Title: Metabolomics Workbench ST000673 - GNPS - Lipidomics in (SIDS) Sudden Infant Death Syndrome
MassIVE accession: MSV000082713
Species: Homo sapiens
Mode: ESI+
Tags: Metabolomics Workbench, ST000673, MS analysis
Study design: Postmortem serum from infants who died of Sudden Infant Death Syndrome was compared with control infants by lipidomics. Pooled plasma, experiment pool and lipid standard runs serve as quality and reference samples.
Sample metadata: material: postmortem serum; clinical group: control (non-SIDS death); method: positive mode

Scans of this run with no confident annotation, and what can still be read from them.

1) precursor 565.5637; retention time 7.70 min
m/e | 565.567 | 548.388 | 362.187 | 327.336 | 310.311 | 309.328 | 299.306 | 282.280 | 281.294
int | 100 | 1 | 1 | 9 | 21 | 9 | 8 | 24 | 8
assignment | C36H73N2O2+ (precursor) | - | - | C20H43N2O+ | C20H40NO+ | C20H41N2+ | C18H39N2O+ | C18H36NO+ | C18H37N2+
Interpretation: Likely N-[2-(hexadecanoylamino)ethyl]octadecanamide, CCCCCCCCCCCCCCCCCC(=O)NCCNC(=O)CCCCCCCCCCCCCCC or a close isomer (C36H72N2O2, [M+H]+). Class: Fatty Acyls.
Structure candidates for C36H72N2O2 [M+H]+, most likely first: 73% N-[2-(hexadecanoylamino)ethyl]octadecanamide, CCCCCCCCCCCCCCCCCC(=O)NCCNC(=O)CCCCCCCCCCCCCCC; 27% something else

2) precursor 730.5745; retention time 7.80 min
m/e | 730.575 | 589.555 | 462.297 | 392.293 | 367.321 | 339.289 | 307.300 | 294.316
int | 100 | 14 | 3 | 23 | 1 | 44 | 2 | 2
assignment | C41H81NO7P+ (precursor) | C39H73O3+ (loss of C2H8NO4P) | C23H45NO6P+ | - | - | C21H39O3+ | C21H39O+ | -
Interpretation: Tentatively the lipid PE O-36:2 (C41H80NO7P, [M+H]+).

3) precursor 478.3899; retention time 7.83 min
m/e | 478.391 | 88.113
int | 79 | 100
assignment | C29H52NO4+ (precursor) | C5H14N+
Interpretation: Tentative composition C29H52NO4+. Class: Steroids and steroid derivatives.

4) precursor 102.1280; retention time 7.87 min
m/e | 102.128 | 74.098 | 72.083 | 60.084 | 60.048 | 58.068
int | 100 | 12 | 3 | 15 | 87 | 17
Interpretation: Tentative composition C6H16N+. Much of the strong signal is not assigned to this ion.

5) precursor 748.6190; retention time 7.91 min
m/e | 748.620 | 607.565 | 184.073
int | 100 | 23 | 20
assignment | C42H87NO7P+ (precursor) | C39H75O4+ (loss of C3H12NO3P) | C5H15NO4P+
Interpretation: Tentatively the lipid PC O-34:0 (C42H86NO7P, [M+H]+).

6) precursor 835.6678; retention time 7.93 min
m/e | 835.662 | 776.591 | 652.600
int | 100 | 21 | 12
assignment | C47H93N2NaO6P+ (precursor) | C44H84NNaO6P+ (loss of C3H9N) | -
Interpretation: Likely formula C47H93N2O6P ([M+Na]+, ion C47H93N2NaO6P+).

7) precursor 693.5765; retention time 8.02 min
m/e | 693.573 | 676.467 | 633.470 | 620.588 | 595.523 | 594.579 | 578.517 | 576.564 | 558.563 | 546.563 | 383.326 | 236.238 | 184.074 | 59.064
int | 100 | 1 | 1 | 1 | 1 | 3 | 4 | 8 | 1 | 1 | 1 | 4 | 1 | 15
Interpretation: Composition C41H77N2O6+; not identified further. This ion alone may not settle the call.

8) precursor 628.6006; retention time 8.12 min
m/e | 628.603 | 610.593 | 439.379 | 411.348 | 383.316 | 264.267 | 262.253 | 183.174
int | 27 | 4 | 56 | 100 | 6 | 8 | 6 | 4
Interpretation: Composition C42H78NO2+; not identified further. A better scan would help confirm this. Much of the strong signal is not assigned to this ion.

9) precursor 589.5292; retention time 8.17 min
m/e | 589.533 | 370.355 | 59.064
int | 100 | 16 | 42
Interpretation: Composition C37H69N2O3+; not identified further. This ion alone may not settle the call.

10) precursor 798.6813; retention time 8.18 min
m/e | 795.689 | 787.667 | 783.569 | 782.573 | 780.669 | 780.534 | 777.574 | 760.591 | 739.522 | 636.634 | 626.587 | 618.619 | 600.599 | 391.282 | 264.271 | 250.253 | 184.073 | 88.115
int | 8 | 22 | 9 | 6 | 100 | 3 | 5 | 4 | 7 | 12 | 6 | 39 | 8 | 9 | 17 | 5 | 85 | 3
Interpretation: Neutral losses: H2O to 780.669, C6H12O6 to 618.619.

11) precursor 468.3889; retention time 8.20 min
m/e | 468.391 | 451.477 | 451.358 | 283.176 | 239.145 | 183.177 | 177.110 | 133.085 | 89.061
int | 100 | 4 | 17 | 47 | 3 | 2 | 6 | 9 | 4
assignment | C24H54NO7+ (precursor) | - | - | C12H27O7+ (loss of C12H27N) | - | - | - | - | -
Interpretation: Tentative composition C24H54NO7+. This spectrum alone may not be enough to confirm it.
Structure candidates for C24H50O7 [M+NH4]+, most likely first: 11% CCCCCCCCCCOCC(C)OCC(C)OCCOCCOCCOCCO (in silico); 89% something else

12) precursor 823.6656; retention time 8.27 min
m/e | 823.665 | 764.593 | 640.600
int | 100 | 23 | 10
assignment | C46H93N2NaO6P+ (precursor) | C43H84NNaO6P+ (loss of C3H9N) | -
Interpretation: [M+Na]+ of SM 41:1;O2, C46H93N2O6P.

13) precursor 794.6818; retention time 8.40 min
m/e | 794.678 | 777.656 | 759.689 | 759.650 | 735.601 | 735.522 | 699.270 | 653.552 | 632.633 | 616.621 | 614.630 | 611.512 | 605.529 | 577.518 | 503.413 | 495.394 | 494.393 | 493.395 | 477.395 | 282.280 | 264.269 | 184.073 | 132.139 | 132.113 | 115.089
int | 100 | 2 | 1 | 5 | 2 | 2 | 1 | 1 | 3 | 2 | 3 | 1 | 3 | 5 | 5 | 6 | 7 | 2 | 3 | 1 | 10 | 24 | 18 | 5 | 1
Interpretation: Neutral losses: NH3 to 777.656, C6H10O5 to 632.633. Small ions: 132.139 C7H18NO+, 132.113 C5H14N3O+.

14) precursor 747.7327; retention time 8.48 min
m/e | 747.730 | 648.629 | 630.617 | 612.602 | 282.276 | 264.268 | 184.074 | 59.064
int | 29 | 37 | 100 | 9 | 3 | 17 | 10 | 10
assignment | C48H95N2O3+ (precursor) | C42H82NO3+ (loss of C6H13N) | C42H80NO2+ (loss of C6H15NO) | - | - | C18H34N+ | - | -
Interpretation: Tentatively the lipid Cer 48:3;O2 (C48H91NO3, [M+NH4]+).

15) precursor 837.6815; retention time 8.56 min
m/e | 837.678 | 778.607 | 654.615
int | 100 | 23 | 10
assignment | C47H95N2NaO6P+ (precursor) | C44H86NNaO6P+ (loss of C3H9N) | -
Interpretation: Probably SM 42:1;O2, C47H95N2O6P, as [M+Na]+.

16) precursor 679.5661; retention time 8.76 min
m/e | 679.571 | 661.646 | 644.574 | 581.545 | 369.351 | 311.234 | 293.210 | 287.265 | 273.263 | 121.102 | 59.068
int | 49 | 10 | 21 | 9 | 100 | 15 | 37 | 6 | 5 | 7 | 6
assignment | C45H75O4+ (precursor) | - | - | - | C27H45+ | - | C18H29O3+ | - | - | C9H13+ | -
Interpretation: Tentative composition C45H75O4+. Class: Steroids and steroid derivatives.

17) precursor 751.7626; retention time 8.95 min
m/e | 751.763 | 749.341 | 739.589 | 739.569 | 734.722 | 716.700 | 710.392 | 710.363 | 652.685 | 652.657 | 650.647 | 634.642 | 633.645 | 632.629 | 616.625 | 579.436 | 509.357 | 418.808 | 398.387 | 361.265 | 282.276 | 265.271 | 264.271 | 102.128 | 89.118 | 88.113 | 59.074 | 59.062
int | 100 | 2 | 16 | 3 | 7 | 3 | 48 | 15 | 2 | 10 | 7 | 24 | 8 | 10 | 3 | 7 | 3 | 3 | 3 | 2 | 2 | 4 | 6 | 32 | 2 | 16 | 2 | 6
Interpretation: Small ions: 102.128 C6H16N+, 88.113 C5H14N+.

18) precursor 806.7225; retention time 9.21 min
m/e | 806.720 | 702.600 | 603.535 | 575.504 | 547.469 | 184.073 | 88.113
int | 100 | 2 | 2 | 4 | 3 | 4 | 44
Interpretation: Composition C50H96NO6+; not identified further. A better scan would help confirm this.

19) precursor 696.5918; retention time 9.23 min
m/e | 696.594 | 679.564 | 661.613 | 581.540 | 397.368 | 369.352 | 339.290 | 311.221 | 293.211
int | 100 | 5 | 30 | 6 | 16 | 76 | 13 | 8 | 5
assignment | C45H78NO4+ (precursor) | C45H75O4+ (loss of NH3) | - | - | C25H49O3+ | C27H45+ | C21H39O3+ | C18H31O4+ | C18H29O3+
Interpretation: Likely formula C45H74O4 ([M+NH4]+, ion C45H78NO4+).
